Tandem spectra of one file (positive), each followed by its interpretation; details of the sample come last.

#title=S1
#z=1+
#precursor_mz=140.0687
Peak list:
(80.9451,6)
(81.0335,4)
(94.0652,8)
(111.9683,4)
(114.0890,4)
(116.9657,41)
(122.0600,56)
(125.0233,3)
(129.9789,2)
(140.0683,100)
Reads as inorganic or metal-containing ion. This scan alone may not settle the call. Retention 105 s.

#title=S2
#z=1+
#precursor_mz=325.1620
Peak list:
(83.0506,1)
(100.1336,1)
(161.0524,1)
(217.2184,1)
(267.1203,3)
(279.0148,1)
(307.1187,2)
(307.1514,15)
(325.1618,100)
Composition C15H26NaO6+; not identified further. This scan alone may not settle the call. Retention 112 s.
Peak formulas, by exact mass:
325.1618: C15H26NaO6+ precursor
307.1514: C15H24NaO5+ loss of H2O
267.1203: C12H20NaO5+ loss of C3H6O
Possible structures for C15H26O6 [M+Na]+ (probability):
CC(=O)CC1OCC(CC2OC2C(C)C(C)O)C(O)C1O 22%
none of these 78%

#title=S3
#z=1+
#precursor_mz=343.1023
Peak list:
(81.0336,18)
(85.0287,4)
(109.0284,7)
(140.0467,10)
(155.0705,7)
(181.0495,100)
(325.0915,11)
[M+H-H2O]+ of C15H20O10; a weak lead is COc1cc(C(=O)OCC2OC(O)C(O)C(O)C2O)cc(OC)c1O or something close to it. Retention 91 s.
Peak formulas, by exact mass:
325.0915: C15H17O8+ loss of H2O
181.0495: C9H9O4+
155.0705: C8H11O3+
140.0467: C7H8O3+•
109.0284: C6H5O2+
85.0287: C4H5O2+
81.0336: C5H5O+
Possible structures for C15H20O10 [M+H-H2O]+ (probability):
COc1cc(C(=O)OCC2OC(O)C(O)C(O)C2O)cc(OC)c1O 58%
Benzoic acid + 1O, 2MeO, O-Hex, COc1cc(C(=O)OC2OC(CO)C(O)C(O)C2O)cc(OC)c1O 5%
none of these 37%

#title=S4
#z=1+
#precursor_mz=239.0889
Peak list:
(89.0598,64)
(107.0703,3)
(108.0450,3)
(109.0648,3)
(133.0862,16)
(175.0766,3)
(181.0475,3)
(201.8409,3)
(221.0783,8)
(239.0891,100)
Ion C10H16NaO5+, likely [M+Na]+ of C10H16O5; structure open. This scan alone may not settle the call. Retention 41 s.
Peak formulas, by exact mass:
239.0891: C10H16NaO5+ precursor
221.0783: C10H14NaO4+ loss of H2O
181.0475: C7H10NaO4+ loss of C3H6O
133.0862: C6H13O3+
109.0648: C7H9O+
107.0703: C4H11O3+
89.0598: C4H9O2+

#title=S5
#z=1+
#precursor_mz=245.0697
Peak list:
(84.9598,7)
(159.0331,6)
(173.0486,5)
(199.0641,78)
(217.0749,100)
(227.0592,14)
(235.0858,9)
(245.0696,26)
Reads as metal adduct ion. Retention 54 s.

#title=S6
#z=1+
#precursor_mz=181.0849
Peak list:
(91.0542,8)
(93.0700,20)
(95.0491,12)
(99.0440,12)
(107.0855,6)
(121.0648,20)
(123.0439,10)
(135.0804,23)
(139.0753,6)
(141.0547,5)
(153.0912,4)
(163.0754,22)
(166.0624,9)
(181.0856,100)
Neutral losses: H2O to 163.0754, CH2O2 to 135.0804, C2H4O2 to 121.0648, C2H2O3 to 107.0855. Low-mass fragments fit 153.0912 C9H13O2+, 141.0547 C7H9O3+, 135.0804 C9H11O+, 123.0439 C7H7O2+, 121.0648 C8H9O+, 107.0855 C8H11+, 99.0440 C5H7O2+, 95.0491 C6H7O+, 93.0700 C7H9+, 91.0542 C7H7+. Possible markers: 91.0542 (benzyl or tropylium). Retention 64 s.

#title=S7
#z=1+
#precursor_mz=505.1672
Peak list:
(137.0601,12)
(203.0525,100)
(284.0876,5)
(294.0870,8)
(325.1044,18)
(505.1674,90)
[M+Na]+ of C23H30O11; a weak lead is Hovetrichoside A, COc1cc(C(CO)C(OC2OC(CO)C(O)C(O)C2O)c2ccc(O)c(OC)c2)ccc1O or something close to it. Retention 114 s.
Peak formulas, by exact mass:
505.1674: C23H30NaO11+ precursor
325.1044: C17H18NaO5+
203.0525: C6H12NaO6+
137.0601: C8H9O2+
Possible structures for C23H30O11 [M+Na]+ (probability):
Hovetrichoside A, COc1cc(C(CO)C(OC2OC(CO)C(O)C(O)C2O)c2ccc(O)c(OC)c2)ccc1O 61%
none of these 39%

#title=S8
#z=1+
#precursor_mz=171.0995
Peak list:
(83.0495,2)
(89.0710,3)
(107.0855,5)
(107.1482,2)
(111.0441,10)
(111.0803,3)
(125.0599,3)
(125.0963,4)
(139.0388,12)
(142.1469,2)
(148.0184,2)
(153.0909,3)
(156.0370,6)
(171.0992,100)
Low-mass fragments fit 125.0599 C7H9O2+, 111.0803 C7H11O+, 111.0441 C6H7O2+, 107.0855 C8H11+. Retention 110 s.

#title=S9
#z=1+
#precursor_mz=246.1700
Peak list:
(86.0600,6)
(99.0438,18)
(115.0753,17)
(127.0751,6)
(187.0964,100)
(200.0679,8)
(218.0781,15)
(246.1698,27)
Ion C12H24NO4+, likely [M]+ of C12H24NO4; structure open. Class: Organonitrogen compounds. Retention 58 s.
Peak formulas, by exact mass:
246.1698: C12H24NO4+ precursor
187.0964: C9H15O4+ loss of C3H9N
127.0751: C7H11O2+
115.0753: C6H11O2+
99.0438: C5H7O2+
86.0600: C4H8NO+

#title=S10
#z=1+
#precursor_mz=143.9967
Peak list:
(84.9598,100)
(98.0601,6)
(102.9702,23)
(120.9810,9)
Likely calcium adduct ion: CaC4H5N2Na+. Retention 71 s.

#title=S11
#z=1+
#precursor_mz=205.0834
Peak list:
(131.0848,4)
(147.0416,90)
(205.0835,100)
Tentative composition C10H14NaO3+. Retention 72 s.
Peak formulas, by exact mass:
205.0835: C10H14NaO3+ precursor
147.0416: C7H8NaO2+ loss of C3H6O
131.0848: C10H11+ loss of H3NaO3
Possible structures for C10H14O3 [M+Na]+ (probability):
2,2,6-trimethyl-7,7a-dihydro-3aH-1,3-benzodioxol-4-one, CC1=CC(=O)C2OC(C)(C)OC2C1 9%
2,2-dimethyl-4,4a,8,8a-tetrahydro-1,3-benzodioxin-5-one, CC1(C)OCC2C(=O)C=CCC2O1 7%
5-[(4S)-2,2-dimethyl-1,3-dioxolan-4-yl]penta-2,4-dienal, CC1(C)OCC(C=CC=CC=O)O1 6%
2,2,3a-trimethyl-4,7a-dihydro-1,3-benzodioxol-5-one, CC1(C)OC2C=CC(=O)CC2(C)O1 4%
2,2,7a-trimethyl-3a,4-dihydro-1,3-benzodioxol-5-one, CC1(C)OC2CC(=O)C=CC2(C)O1 3%
none of these 71%

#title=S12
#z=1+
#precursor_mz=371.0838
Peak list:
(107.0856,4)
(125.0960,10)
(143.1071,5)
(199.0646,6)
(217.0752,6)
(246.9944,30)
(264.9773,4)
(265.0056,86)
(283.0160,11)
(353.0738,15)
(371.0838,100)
Neutral losses: H2O to 353.0738. Low-mass fragments fit 143.1071 C8H15O2+, 125.0960 C8H13O+, 107.0856 C8H11+. Retention 49 s.

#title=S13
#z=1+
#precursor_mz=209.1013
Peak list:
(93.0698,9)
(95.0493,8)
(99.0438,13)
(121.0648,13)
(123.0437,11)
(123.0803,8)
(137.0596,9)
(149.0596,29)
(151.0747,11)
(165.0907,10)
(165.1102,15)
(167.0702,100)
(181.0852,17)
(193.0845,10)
Tentative composition C8H17O6+. This scan alone may not settle the call. Much of the strong signal is not assigned to this ion. Retention 36 s.

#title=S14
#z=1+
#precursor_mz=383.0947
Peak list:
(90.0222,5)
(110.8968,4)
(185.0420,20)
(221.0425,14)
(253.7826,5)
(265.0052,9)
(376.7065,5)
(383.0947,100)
[M+Na]+ of C15H20O10; probably COc1cc(C(=O)OC2OC(CO)C(O)C(O)C2O)cc(O)c1OC or a near isomer. Retention 48 s.
Peak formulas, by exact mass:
383.0947: C15H20NaO10+ precursor
221.0425: C9H10NaO5+
185.0420: C6H10NaO5+

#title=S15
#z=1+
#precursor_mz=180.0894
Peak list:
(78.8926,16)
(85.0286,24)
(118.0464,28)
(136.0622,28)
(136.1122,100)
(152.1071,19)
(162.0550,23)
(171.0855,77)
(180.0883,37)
No confident match or formula. Retention 50 s.

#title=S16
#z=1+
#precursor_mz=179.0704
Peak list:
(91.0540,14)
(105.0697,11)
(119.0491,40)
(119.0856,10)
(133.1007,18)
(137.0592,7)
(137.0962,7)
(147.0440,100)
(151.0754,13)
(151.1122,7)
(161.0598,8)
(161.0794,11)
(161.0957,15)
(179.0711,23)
[M+H]+ of C10H10O3; a weak lead is Methyl 4-hydroxycinnamate, COC(=O)C=Cc1ccc(O)cc1 or something close to it. Retention 105 s.
Peak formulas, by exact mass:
179.0711: C10H11O3+ precursor
161.0598: C10H9O2+ loss of H2O
151.0754: C9H11O2+ loss of CO
147.0440: C9H7O2+ loss of CH4O
137.0592: C8H9O2+ loss of C2H2O
119.0491: C8H7O+ loss of C2H4O2
105.0697: C8H9+ loss of C2H2O3
91.0540: C7H7+ loss of C3H4O3
Possible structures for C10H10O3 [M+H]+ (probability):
Methyl 4-hydroxycinnamate, COC(=O)C=Cc1ccc(O)cc1 34%
Coniferyl aldehyde, COc1cc(C=CC=O)ccc1O 7%
none of these 59%

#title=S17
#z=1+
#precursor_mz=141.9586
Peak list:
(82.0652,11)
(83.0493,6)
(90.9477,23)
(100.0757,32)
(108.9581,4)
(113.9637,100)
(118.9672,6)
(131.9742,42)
Reads as inorganic or metal-containing ion. Retention 101 s.

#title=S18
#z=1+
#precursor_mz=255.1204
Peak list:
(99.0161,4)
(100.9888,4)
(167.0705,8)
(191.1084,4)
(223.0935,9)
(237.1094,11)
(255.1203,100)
Tentative composition C11H20NaO5+. Retention 59 s.
Peak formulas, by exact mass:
255.1203: C11H20NaO5+ precursor
237.1094: C11H18NaO4+ loss of H2O
223.0935: C10H16NaO4+ loss of CH4O
167.0705: C9H11O3+ loss of C2H9NaO2

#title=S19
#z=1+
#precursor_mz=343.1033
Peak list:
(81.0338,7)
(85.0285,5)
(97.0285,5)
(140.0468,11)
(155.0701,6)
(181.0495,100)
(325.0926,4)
[M+H-H2O]+ of C15H20O10; a weak lead is COc1cc(C(=O)OCC2OC(O)C(O)C(O)C2O)cc(OC)c1O or something close to it. Class: Tannins. Retention 114 s.
Peak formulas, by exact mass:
325.0926: C15H17O8+ loss of H2O
181.0495: C9H9O4+
155.0701: C8H11O3+
140.0468: C7H8O3+•
97.0285: C5H5O2+
85.0285: C4H5O2+
81.0338: C5H5O+
Possible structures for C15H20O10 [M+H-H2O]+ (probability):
COc1cc(C(=O)OCC2OC(O)C(O)C(O)C2O)cc(OC)c1O 59%
Benzoic acid + 1O, 2MeO, O-Hex, COc1cc(C(=O)OC2OC(CO)C(O)C(O)C2O)cc(OC)c1O 5%
none of these 36%

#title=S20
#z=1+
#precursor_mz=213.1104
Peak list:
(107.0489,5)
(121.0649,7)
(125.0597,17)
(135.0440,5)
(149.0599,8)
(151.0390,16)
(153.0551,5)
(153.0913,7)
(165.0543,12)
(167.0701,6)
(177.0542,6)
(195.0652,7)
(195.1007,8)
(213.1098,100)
Tentative composition C9H18NaO4+. This scan alone may not settle the call. Retention 55 s.

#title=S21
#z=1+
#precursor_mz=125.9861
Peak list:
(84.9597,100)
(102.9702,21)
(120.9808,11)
Likely calcium adduct ion: CaC3H4NO2+. Retention 88 s.

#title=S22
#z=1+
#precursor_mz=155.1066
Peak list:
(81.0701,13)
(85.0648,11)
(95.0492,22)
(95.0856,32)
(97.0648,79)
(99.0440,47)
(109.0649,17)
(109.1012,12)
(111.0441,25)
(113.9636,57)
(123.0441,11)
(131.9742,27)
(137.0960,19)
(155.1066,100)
Ion C9H15O2+, likely [M+H]+ of C9H14O2; structure open. Retention 67 s.
Peak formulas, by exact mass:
155.1066: C9H15O2+ precursor
137.0960: C9H13O+ loss of H2O
111.0441: C6H7O2+ loss of C3H8
109.1012: C8H13+ loss of CH2O2
109.0649: C7H9O+ loss of C2H6O
99.0440: C5H7O2+ loss of C4H8
97.0648: C6H9O+ loss of C3H6O
95.0856: C7H11+ loss of C2H4O2
95.0492: C6H7O+ loss of C3H8O
85.0648: C5H9O+ loss of C4H6O
81.0701: C6H9+ loss of C3H6O2

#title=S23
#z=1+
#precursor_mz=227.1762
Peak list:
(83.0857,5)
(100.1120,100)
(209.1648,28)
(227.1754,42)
Tentatively 1,8-diazacyclotetradecane-2,7-dione, O=C1CCCCC(=O)NCCCCCCN1 (C12H22N2O2, [M+H]+). Retention 68 s.
Peak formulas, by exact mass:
227.1754: C12H23N2O2+ precursor
209.1648: C12H21N2O+ loss of H2O
100.1120: C6H14N+
83.0857: C6H11+
Possible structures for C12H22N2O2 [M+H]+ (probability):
1,8-diazacyclotetradecane-2,7-dione, O=C1CCCCC(=O)NCCCCCCN1 64%
none of these 36%

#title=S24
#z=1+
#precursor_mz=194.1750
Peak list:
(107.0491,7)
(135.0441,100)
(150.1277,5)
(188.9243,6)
No annotation. Retention 96 s.

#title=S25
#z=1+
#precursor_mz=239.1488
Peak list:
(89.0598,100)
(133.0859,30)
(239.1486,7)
[M+H]+ of C10H22O6, probably pentaethylene glycol, OCCOCCOCCOCCOCCO. Class: Organooxygen compounds. Retention 42 s.
Peak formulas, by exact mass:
239.1486: C10H23O6+ precursor
133.0859: C6H13O3+
89.0598: C4H9O2+
Possible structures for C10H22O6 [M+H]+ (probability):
pentaethylene glycol, OCCOCCOCCOCCOCCO 88%
none of these 12%

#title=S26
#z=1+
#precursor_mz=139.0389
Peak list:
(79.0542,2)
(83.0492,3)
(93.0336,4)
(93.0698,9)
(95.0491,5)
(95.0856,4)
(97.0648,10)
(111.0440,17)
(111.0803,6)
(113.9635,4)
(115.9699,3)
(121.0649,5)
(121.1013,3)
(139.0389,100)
Composition C7H7O3+; not identified further. Retention 86 s.

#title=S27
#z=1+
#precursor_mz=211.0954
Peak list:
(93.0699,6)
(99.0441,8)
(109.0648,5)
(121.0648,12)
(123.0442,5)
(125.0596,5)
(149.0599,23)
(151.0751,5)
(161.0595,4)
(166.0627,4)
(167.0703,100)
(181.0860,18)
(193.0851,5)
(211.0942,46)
Tentative composition C11H15O4+. This scan alone may not settle the call. Retention 42 s.
Peak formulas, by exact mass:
211.0942: C11H15O4+ precursor
193.0851: C11H13O3+ loss of H2O
181.0860: C10H13O3+ loss of CH2O
167.0703: C9H11O3+ loss of C2H4O
161.0595: C10H9O2+ loss of CH6O2
151.0751: C9H11O2+ loss of C2H4O2
149.0599: C9H9O2+ loss of C2H6O2
125.0596: C7H9O2+ loss of C4H6O2
123.0442: C7H7O2+ loss of C4H8O2
121.0648: C8H9O+ loss of C3H6O3
109.0648: C7H9O+
99.0441: C5H7O2+
93.0699: C7H9+

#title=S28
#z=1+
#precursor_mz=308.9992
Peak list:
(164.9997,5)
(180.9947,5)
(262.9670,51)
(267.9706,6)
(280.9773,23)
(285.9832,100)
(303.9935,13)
Reads as inorganic or metal-containing ion. Retention 48 s.

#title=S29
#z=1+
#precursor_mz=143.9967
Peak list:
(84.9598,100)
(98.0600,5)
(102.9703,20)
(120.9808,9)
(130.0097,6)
Likely calcium adduct ion: CaC4H5N2Na+. Retention 92 s.

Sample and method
Study organism: Homo sapiens
Mass spectrometer: Q Exactive
Preparation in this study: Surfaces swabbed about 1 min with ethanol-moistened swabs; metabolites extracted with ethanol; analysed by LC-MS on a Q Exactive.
Setting: house
Extract: ethanol
Material: surface swab
Study: Homechem LCMS data
Repository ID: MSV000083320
